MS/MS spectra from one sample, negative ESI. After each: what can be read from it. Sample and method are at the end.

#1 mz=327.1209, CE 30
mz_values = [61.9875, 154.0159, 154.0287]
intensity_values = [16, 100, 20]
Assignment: Best ion formula, uncertain: C11H23N2O7S-. This ion alone may not settle the call. Observed at 4.7 min.

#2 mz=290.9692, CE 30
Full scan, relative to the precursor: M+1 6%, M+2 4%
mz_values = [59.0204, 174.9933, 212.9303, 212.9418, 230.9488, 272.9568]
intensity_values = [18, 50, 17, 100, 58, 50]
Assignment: Likely inorganic or metal-containing ion. (p = 0.80). Observed at 4.6 min.

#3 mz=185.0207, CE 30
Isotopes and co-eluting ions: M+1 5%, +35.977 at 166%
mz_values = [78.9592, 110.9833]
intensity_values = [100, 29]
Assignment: Likely inorganic or metal-containing ion. (p = 0.80). Observed at 4.7 min.

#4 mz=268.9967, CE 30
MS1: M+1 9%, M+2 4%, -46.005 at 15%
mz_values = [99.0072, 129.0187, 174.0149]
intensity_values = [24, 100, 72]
label = ["C4H3O3-", "C5H5O4-", ""]
Assignment: Best ion formula, uncertain: C7H9O9S-. This scan alone may not settle the call. (p = 0.82). Observed at 4.6 min.

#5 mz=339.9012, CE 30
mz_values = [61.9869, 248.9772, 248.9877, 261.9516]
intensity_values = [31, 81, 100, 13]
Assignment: Likely inorganic or metal-containing ion. This scan alone may not settle the call. (p = 0.76) The spectrum may be mixed. Observed at 4.6 min.

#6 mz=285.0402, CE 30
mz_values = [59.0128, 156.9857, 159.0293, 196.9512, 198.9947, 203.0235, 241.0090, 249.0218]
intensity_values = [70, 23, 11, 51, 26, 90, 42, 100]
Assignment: Formula candidates: C15H10ClN2O2- (69% of fragment height). Mass differences fit 2 H2O to 249.0218. By mass alone: 59.0128 C2H3O2-. Observed at 4.7 min.

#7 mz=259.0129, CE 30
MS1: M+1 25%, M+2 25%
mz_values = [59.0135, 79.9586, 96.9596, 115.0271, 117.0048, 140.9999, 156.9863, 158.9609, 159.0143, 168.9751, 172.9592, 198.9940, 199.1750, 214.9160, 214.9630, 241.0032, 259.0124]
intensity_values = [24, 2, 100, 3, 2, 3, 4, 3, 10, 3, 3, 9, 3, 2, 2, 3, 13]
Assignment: Mass differences fit C6H10O5 to 96.9596. By mass alone: 59.0135 C2H3O2-. Observed at 4.6 min.

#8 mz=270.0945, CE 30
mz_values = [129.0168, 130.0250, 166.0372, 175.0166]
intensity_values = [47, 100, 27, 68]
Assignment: Best ion formula, uncertain: C12H16NO6-. This scan alone may not settle the call. Much of the strong signal is not assigned to this ion. The spectrum may be mixed. Observed at 4.7 min.

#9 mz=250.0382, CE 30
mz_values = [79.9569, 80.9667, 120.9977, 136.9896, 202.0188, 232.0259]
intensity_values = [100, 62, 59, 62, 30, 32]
label = ["", "", "C3H5O3S-", "C3H5O4S-", "C7H8NO4S- loss of CH4O2", "C8H10NO5S- loss of H2O"]
Assignment: Best ion formula, uncertain: C8H12NO6S-. (p = 0.61) The spectrum may be mixed. Observed at 4.7 min.

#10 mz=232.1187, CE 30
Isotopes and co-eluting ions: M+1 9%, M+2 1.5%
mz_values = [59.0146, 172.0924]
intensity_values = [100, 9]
label = ["C2H3O2-", ""]
Assignment: Likely formula C10H19NO5 ([M-H]-, ion C10H18NO5-). This scan alone may not settle the call. (p = 0.84). Observed at 4.7 min.

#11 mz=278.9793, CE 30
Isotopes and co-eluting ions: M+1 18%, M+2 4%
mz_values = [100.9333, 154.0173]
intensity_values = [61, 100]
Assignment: Likely inorganic or metal-containing ion. This scan alone may not settle the call. (p = 0.78). Observed at 4.7 min.

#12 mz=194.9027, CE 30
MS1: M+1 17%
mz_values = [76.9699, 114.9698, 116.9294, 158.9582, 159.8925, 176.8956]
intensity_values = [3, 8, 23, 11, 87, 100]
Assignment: Likely inorganic or metal-containing ion. (p = 0.80). Observed at 4.6 min.

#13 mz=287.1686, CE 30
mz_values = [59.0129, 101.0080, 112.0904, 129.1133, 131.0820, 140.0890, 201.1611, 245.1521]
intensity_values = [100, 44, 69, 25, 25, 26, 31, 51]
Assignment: By mass alone: 129.1133 C5H13N4-, 59.0129 C2H3O2-. Observed at 4.7 min.

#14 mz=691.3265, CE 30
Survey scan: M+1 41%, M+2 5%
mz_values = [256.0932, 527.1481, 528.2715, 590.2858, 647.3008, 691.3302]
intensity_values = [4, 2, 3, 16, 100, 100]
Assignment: Formula candidates: C43H47O8- (93% of fragment height); C36H51O13- (93% of fragment height). Observed at 4.6 min.

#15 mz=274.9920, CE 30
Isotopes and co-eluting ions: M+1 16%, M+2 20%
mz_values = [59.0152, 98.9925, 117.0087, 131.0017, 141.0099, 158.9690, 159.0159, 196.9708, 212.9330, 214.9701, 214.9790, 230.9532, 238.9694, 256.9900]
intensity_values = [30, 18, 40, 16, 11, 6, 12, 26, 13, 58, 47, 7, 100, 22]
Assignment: Likely inorganic or metal-containing ion. This scan alone may not settle the call. (p = 0.78). Observed at 4.6 min.

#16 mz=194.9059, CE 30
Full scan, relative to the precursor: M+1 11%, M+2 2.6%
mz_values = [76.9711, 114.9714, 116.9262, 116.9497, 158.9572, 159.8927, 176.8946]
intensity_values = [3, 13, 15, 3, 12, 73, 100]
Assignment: Likely inorganic or metal-containing ion. (p = 0.80). Observed at 4.6 min.

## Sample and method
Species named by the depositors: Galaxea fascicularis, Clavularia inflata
Instrument: ABI Sciex 6600 TripleTOF
Preparation in this study: Frozen holobiont ground, extracted with methanol/acetonitrile/water (2:2:1), dried, reconstituted in acetonitrile/water; HILIC (BEH Amide) LC-MS/MS on TripleTOF 6600, IDA, positive and negative modes.
Treatment: heat stress (33 °C)
Method: HILIC, negative mode
Time: 72 h
Material: whole coral holobiont
Run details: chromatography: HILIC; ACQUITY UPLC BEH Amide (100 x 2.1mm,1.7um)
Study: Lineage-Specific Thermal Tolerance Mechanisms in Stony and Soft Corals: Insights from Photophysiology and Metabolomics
